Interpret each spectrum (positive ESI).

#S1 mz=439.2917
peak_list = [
    (70.0666, 14, "C4H8N+"),
    (86.0965, 28, "C5H12N+"),
    (181.0625, 11, "C8H9N2O3+"),
    (183.1466, 87),
    (211.1423, 83),
    (212.1362, 12),
    (229.1527, 100, "C11H21N2O3+"),
    (308.2036, 10, "C21H26NO+ (CH13N3O4 lost)"),
    (326.2090, 56),
    (327.2173, 9)
]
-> Tentative composition C22H39N4O5+. Confidence 0.58. Elutes at 2.4 min.
Possible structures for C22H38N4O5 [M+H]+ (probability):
  CC(C)CC(N)C(=O)N1CCCC1C(=O)N1CCCC1C(=O)NC(CC(C)C)C(=O)O 6%
  CCC(C)C(NC(=O)C1CCCN1C(=O)C1CCCN1C(=O)C(N)CC(C)C)C(=O)O (in silico) 4%
  other 90%

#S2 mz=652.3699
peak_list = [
    (209.0891, 19, "C5H13N4O5+"),
    (217.1171, 32),
    (226.1149, 19, "C5H16N5O5+"),
    (244.1271, 35),
    (259.1450, 14),
    (314.1698, 100),
    (321.1970, 27, "C21H25N2O+"),
    (387.2100, 14),
    (419.2307, 16),
    (634.3479, 22)
]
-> Likely formula C30H49N7O9 ([M+H]+, ion C30H50N7O9+). This scan alone may not settle the call. Confidence 0.75. Elutes at 2.4 min.

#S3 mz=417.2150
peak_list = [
    (70.0651, 17, "C4H8N+"),
    (116.0714, 21, "C5H10NO2+"),
    (120.0801, 24, "C8H10N+"),
    (127.0876, 60, "C6H11N2O+"),
    (155.0809, 100, "C7H11N2O2+"),
    (156.0783, 8),
    (217.1335, 20, "C13H17N2O+"),
    (244.1627, 15, "C11H22N3O3+ (C10H7NO2 lost)"),
    (274.1569, 10),
    (302.1600, 10)
]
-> Tentative composition C21H29N4O5+. Confidence 0.58. Elutes at 2.5 min.
Possible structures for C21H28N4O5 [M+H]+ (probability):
  NC(Cc1ccccc1)C(=O)N1CCCC1C(=O)NCC(=O)N1CCCC1C(=O)O 31%
  NCC(=O)N1CCCC1C(=O)NC(Cc1ccccc1)C(=O)N1CCCC1C(=O)O (in silico) 3%
  other 66%

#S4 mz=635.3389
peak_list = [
    (178.0477, 8),
    (196.0601, 17),
    (217.1165, 27),
    (218.1218, 12),
    (229.1539, 13, "C11H21N2O3+"),
    (244.1282, 8, "C10H18N3O4+"),
    (296.1644, 8, "C19H22NO2+"),
    (314.1741, 100),
    (315.1752, 11),
    (341.1784, 14)
]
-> Tentative composition C30H47N6O9+. This scan alone may not settle the call. Confidence 0.68. Elutes at 2.5 min.

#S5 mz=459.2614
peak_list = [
    (70.0613, 23),
    (169.1303, 98),
    (198.1234, 19, "C9H16N3O2+"),
    (199.1080, 24, "C9H15N2O3+"),
    (205.1024, 18, "C16H13+"),
    (229.1561, 83),
    (230.1596, 22),
    (263.1403, 100),
    (360.1953, 66),
    (361.2000, 25)
]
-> Tentative composition C24H35N4O5+. This scan alone may not settle the call. Confidence 0.82. Elutes at 2.5 min.
Possible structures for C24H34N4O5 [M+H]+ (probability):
  CC(C)C(N)C(=O)N1CCCC1C(=O)N1CCCC1C(=O)NC(Cc1ccccc1)C(=O)O (in silico) 8%
  CC(C)C(NC(=O)C1CCCN1)C(=O)N1CCCC1C(=O)NC(Cc1ccccc1)C(=O)O (in silico) 3%
  CC(C)C(N)C(=O)N1CCCC1C(=O)NC(Cc1ccccc1)C(=O)N1CCCC1C(=O)O (in silico) 3%
  other 86%

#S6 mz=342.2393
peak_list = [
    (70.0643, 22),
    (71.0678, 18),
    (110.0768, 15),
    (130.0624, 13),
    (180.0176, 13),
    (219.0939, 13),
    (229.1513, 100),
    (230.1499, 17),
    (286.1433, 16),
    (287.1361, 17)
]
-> Ion formula C17H32N3O4+; adduct and structure open. This scan alone may not settle the call. Much of the strong signal is not assigned to this ion. Elutes at 2.5 min.

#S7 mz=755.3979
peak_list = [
    (167.0795, 9),
    (184.1095, 14),
    (212.1012, 99),
    (213.1058, 16),
    (229.1548, 100, "C11H21N2O3+"),
    (230.1575, 16),
    (316.1544, 13),
    (440.2466, 51),
    (441.2422, 23),
    (527.2341, 13)
]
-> Likely formula C33H54N8O12 ([M+H]+, ion C33H55N8O12+). This scan alone may not settle the call. Confidence 0.82. Elutes at 2.6 min.

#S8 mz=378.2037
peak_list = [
    (157.0587, 46),
    (167.0819, 47, "C8H11N2O2+"),
    (184.1066, 54, "C8H14N3O2+ (C11H14O3 lost)"),
    (195.0733, 39),
    (201.1240, 25, "C9H17N2O3+ (C10H11NO2 lost)"),
    (202.0681, 22),
    (203.0588, 25),
    (212.0997, 53),
    (229.1548, 100, "C11H21N2O3+ (C8H7NO2 lost)"),
    (309.1406, 23)
]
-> Tentative composition C19H28N3O5+. This scan alone may not settle the call. Confidence 0.80. Elutes at 2.6 min.

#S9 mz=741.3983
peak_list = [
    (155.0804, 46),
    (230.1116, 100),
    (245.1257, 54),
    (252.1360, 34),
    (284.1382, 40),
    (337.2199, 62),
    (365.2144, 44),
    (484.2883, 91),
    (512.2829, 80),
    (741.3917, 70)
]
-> [M+H]+ of C36H52N8O9; a weak lead is CCC(C)C(NC(=O)C1CCCN1C(=O)CNC(=O)C1CCCN1C(=O)C(N)Cc1ccccc1)C(=O)N1CCCC1C(=O)NC(CC(N)=O)C(=O)O or something close to it. Confidence 0.60. Elutes at 2.6 min.
Possible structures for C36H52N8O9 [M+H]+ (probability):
  CCC(C)C(NC(=O)C1CCCN1C(=O)CNC(=O)C1CCCN1C(=O)C(N)Cc1ccccc1)C(=O)N1CCCC1C(=O)NC(CC(N)=O)C(=O)O 60%
  CC(C)CC(NC(=O)C1CCCN1C(=O)CNC(=O)C1CCCN1C(=O)C(N)Cc1ccccc1)C(=O)N1CCCC1C(=O)NC(CC(N)=O)C(=O)O (in silico) 3%
  other 37%

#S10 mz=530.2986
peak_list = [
    (70.0700, 11),
    (120.0807, 11, "C8H10N+"),
    (127.0878, 16, "C6H11N2O+"),
    (155.0784, 51),
    (229.1545, 100, "C11H21N2O3+"),
    (230.1530, 8, "C15H20NO+"),
    (245.1302, 11),
    (287.1897, 7, "C16H23N4O+"),
    (383.2232, 10),
    (457.1242, 8)
]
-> [M+H]+ of C27H39N5O6; a weak lead is CCC(C)C(NC(=O)C1CCCN1C(=O)CNC(=O)C1CCCN1C(=O)C(N)Cc1ccccc1)C(=O)O or something close to it. Likely class: Polypeptides. This scan alone may not settle the call. Confidence 0.52. Elutes at 2.6 min.
Possible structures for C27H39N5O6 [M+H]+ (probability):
  CCC(C)C(NC(=O)C1CCCN1C(=O)CNC(=O)C1CCCN1C(=O)C(N)Cc1ccccc1)C(=O)O 33%
  CC(C)CC(NC(=O)C1CCCN1C(=O)CNC(=O)C1CCCN1C(=O)C(N)Cc1ccccc1)C(=O)O (in silico) 7%
  CCC(C)C(NC(=O)C1CCCN1C(=O)C(Cc1ccccc1)NC(=O)C1CCCN1C(=O)CN)C(=O)O 3%
  other 57%

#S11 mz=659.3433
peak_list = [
    (169.0963, 31, "C8H13N2O2+"),
    (199.1055, 32),
    (227.1031, 37),
    (245.1175, 19),
    (247.1255, 10, "C17H15N2+"),
    (298.1455, 12, "C18H20NO3+"),
    (316.1704, 29),
    (344.1809, 100),
    (345.1765, 18),
    (374.1809, 9)
]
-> Likely formula C32H46N6O9 ([M+H]+, ion C32H47N6O9+). Likely class: Carboxylic acids and derivatives. This scan alone may not settle the call. Confidence 0.92. Elutes at 2.7 min.
Possible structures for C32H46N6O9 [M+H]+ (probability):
  CC(N)C(=O)N1CCCC1C(=O)NC(Cc1ccccc1)C(=O)N1CCCC1C(=O)NC(CCC(=O)O)C(=O)NC(C(=O)O)C(C)C (in silico) 20%
  other 80%

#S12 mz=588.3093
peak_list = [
    (183.1386, 12, "C11H19O2+"),
    (199.1049, 12, "C4H15N4O5+"),
    (217.1309, 30),
    (227.1020, 56, "C10H15N2O4+"),
    (229.1227, 25, "C15H17O2+"),
    (245.1239, 16, "C9H17N4O4+"),
    (247.1264, 9, "C10H19N2O5+"),
    (286.1644, 10),
    (344.1782, 100),
    (345.1786, 24)
]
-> Likely formula C29H41N5O8 ([M+H]+, ion C29H42N5O8+). This scan alone may not settle the call. Confidence 0.83. Elutes at 2.7 min.

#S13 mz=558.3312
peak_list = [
    (98.0594, 4, "C5H8NO+"),
    (126.0593, 4),
    (171.1473, 8),
    (195.1099, 9, "C5H15N4O4+"),
    (199.1463, 5),
    (229.1489, 5),
    (263.1377, 100),
    (264.1406, 13),
    (360.1924, 92, "C19H26N3O4+ (C10H18N2O2 lost)"),
    (361.1928, 16)
]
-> Likely CC(C)C(N)C(=O)NC(C(=O)N1CCCC1C(=O)N1CCCC1C(=O)NC(Cc1ccccc1)C(=O)O)C(C)C or a close isomer (C29H43N5O6, [M+H]+). Likely class: Polypeptides. Confidence 0.76. Elutes at 2.8 min.
Possible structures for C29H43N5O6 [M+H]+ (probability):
  CC(C)C(N)C(=O)NC(C(=O)N1CCCC1C(=O)N1CCCC1C(=O)NC(Cc1ccccc1)C(=O)O)C(C)C 76%
  other 24%

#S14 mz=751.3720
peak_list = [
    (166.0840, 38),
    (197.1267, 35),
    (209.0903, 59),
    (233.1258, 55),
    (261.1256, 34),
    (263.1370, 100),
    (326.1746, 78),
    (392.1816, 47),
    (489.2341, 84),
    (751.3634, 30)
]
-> Likely CC(C)C(NC(=O)C1CCCN1C(=O)C(N)Cc1ccc(O)cc1)C(=O)NC(CCC(=O)O)C(=O)N1CCCC1C(=O)NC(Cc1ccccc1)C(=O)O or a close isomer (C38H50N6O10, [M+H]+). Likely class: Carboxylic acids and derivatives. Confidence 0.75. Elutes at 2.8 min.
Possible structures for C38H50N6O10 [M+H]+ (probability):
  CC(C)C(NC(=O)C1CCCN1C(=O)C(N)Cc1ccc(O)cc1)C(=O)NC(CCC(=O)O)C(=O)N1CCCC1C(=O)NC(Cc1ccccc1)C(=O)O 75%
  other 25%

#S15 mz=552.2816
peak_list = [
    (195.0709, 13, "C4H11N4O5+"),
    (229.1550, 31),
    (245.1198, 11),
    (271.1107, 10),
    (296.1274, 20),
    (342.1427, 58),
    (439.1997, 54),
    (440.1905, 20),
    (442.1898, 10, "C21H29N3NaO6+ (C6H10N2 lost)"),
    (552.2828, 100, "C27H39N5NaO6+ (precursor)")
]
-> [M+Na]+ of C27H39N5O6; a weak lead is CCC(C)C(NC(=O)C1CCCN1C(=O)CNC(=O)C1CCCN1C(=O)C(N)Cc1ccccc1)C(=O)O or something close to it. Another ion of the same compound would help confirm this. Confidence 0.50. Elutes at 2.9 min.

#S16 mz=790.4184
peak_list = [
    (136.0742, 14),
    (188.1464, 16),
    (229.1537, 54, "C11H21N2O3+"),
    (233.1282, 24, "C13H17N2O2+"),
    (261.1143, 25),
    (286.1774, 33),
    (326.1683, 13),
    (383.2255, 100),
    (384.2267, 29),
    (408.1873, 18)
]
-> Likely CCC(C)C(NC(=O)C1CCCN1C(=O)CNC(=O)C1CCCN1C(=O)C(Cc1ccccc1)NC(=O)C1CCCN1C(=O)C(N)Cc1ccc(O)cc1)C(=O)O or a close isomer (C41H55N7O9, [M+H]+). Confidence 0.71. Elutes at 3.0 min.
Possible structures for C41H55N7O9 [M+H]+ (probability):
  CCC(C)C(NC(=O)C1CCCN1C(=O)CNC(=O)C1CCCN1C(=O)C(Cc1ccccc1)NC(=O)C1CCCN1C(=O)C(N)Cc1ccc(O)cc1)C(=O)O 71%
  other 29%

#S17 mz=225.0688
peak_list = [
    (92.0449, 10),
    (112.9712, 9),
    (120.0429, 17, "C7H6NO+ (C6H3NO lost)"),
    (170.0577, 18),
    (177.1727, 9),
    (179.0591, 100, "C12H7N2+ (CH2O2 lost)"),
    (180.0664, 26),
    (181.0645, 11),
    (207.0534, 47, "C13H7N2O+ (H2O lost)"),
    (225.0648, 10, "C13H9N2O2+ (precursor)")
]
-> [M+H]+ of C13H8N2O2, probably phenazine-1-carboxylic acid, O=C(O)c1cccc2nc3ccccc3nc12. Likely class: Diazanaphthalenes. Confidence 0.89. Elutes at 3.0 min.
Possible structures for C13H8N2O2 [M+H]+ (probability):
  phenazine-1-carboxylic acid, O=C(O)c1cccc2nc3ccccc3nc12 89%
  other 11%

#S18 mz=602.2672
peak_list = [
    (116.0715, 15, "C5H10NO2+"),
    (120.0778, 12, "C3H10N3O2+"),
    (217.1337, 100, "C13H17N2O+"),
    (218.1320, 25, "C9H20N3OS+"),
    (243.0770, 22),
    (245.1231, 43),
    (257.0941, 16),
    (263.1413, 41),
    (340.1284, 36),
    (360.1870, 20)
]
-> Likely formula C29H39N5O7S ([M+H]+, ion C29H40N5O7S+). This scan alone may not settle the call. Confidence 0.83. Elutes at 3.1 min.
Possible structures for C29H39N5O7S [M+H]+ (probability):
  CSCCC(NC(=O)C1CCC(=O)N1)C(=O)N1CCCC1C(=O)NC(Cc1ccccc1)C(=O)N1CCCC1C(=O)O (in silico) 18%
  other 82%

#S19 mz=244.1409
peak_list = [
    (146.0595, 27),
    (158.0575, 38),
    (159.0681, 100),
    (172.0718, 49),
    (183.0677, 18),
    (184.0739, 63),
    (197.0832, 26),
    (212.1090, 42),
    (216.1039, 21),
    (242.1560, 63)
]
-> Likely calcium adduct ion: CaC14H22N+. Confidence 0.56. Elutes at 3.5 min.

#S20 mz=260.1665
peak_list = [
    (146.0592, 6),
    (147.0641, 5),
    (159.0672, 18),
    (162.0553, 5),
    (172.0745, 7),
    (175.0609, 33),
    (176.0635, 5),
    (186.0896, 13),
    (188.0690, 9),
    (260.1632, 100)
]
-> Likely calcium adduct ion: CaC15H26N+. Confidence 0.70. Elutes at 3.5 min.

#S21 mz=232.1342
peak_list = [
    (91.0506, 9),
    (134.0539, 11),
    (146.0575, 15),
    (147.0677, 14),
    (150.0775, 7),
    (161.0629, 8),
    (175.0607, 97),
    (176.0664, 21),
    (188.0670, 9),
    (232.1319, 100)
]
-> Likely formula C14H17NO2 ([M+H]+, ion C14H18NO2+). Likely class: Quinolines and derivatives. This scan alone may not settle the call. Confidence 0.86. Elutes at 3.6 min.
Possible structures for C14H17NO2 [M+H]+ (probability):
  3-hydroxy-2-pentyl-1H-quinolin-4-one, CCCCCc1nc2ccccc2c(O)c1O (in silico) 14%
  other 86%

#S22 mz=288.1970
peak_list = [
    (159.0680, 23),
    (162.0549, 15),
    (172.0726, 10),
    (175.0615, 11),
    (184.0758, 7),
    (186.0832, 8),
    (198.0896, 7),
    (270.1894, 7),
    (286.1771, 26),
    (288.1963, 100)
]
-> Ion formula C18H26NO2+; adduct and structure open. Elutes at 3.9 min.

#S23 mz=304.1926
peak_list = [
    (159.0656, 23),
    (160.0753, 8, "C10H10NO+ (C8H16O2 lost)"),
    (176.0690, 13, "C10H10NO2+ (C8H16O lost)"),
    (184.0772, 13),
    (186.0547, 9),
    (188.0677, 9),
    (198.0923, 13),
    (286.1806, 100, "C18H24NO2+ (H2O lost)"),
    (287.1839, 22),
    (304.1911, 18, "C18H26NO3+ (precursor)")
]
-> Tentative composition C18H26NO3+. Confidence 0.61. Elutes at 4.0 min.

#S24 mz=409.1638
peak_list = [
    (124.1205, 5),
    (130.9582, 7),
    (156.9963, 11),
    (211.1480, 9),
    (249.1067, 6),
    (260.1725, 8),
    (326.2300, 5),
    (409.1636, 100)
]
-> Tentative composition C22H26NaO6+. This scan alone may not settle the call. Elutes at 4.1 min.

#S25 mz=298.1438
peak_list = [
    (85.0293, 14, "C4H5O2+"),
    (121.0574, 13),
    (158.0553, 14),
    (159.0659, 100),
    (172.0768, 60, "C11H10NO+ (C7H10O2 lost)"),
    (183.0662, 30),
    (184.0680, 21),
    (186.0804, 13),
    (199.0536, 17),
    (296.2035, 17)
]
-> Tentative composition C18H20NO3+. Confidence 0.59. Elutes at 4.2 min.

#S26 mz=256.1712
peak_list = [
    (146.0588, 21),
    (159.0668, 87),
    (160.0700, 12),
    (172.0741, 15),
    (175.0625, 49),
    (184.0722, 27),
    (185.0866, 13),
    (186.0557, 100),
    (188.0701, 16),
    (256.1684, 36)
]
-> Tentative composition C17H22NO+. Much of the strong signal is not assigned to this ion. Elutes at 4.3 min.

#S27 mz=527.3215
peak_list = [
    (120.0919, 7),
    (172.0771, 6),
    (198.0571, 6),
    (256.1680, 8),
    (258.1785, 7),
    (270.1857, 100),
    (272.2068, 10),
    (357.1827, 6),
    (358.1875, 16),
    (381.2620, 18, "C20H38NaO5+ (C6H10O4 lost)")
]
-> [M+Na]+ of C26H48O9; a weak lead is Rha-C10-C10, CCCCCCCC(CC(=O)O)OC(=O)CC(CCCCCCC)OC1OC(C)C(O)C(O)C1O or something close to it. Confidence 0.63. Elutes at 4.3 min.
Possible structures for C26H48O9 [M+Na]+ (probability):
  Rha-C10-C10, CCCCCCCC(CC(=O)O)OC(=O)CC(CCCCCCC)OC1OC(C)C(O)C(O)C1O 63%
  other 37%

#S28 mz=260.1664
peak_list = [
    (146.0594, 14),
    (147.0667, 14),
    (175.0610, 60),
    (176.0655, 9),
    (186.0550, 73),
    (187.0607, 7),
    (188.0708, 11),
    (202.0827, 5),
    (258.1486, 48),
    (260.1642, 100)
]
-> Likely formula C16H21NO2 ([M+H]+, ion C16H22NO2+). Elutes at 4.4 min.

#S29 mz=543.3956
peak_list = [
    (270.1866, 32, "C18H24NO+"),
    (271.1908, 10),
    (272.2006, 100, "C18H26NO+"),
    (273.2014, 27)
]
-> Tentative composition C36H51N2O2+. Confidence 0.82. Elutes at 4.6 min.

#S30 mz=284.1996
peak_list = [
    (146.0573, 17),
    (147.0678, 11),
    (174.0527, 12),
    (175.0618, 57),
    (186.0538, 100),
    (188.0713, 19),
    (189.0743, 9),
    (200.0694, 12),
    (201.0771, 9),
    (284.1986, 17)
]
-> Likely calcium adduct ion: CaC13H30N3O+. Confidence 0.91. Elutes at 4.7 min.

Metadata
Source: Pseudomonas aeruginosa
Mass spectrometer: microTOF LC
Genotype: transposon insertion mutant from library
Strain: PA14
Extract: ethyl acetate/methanol
Dataset: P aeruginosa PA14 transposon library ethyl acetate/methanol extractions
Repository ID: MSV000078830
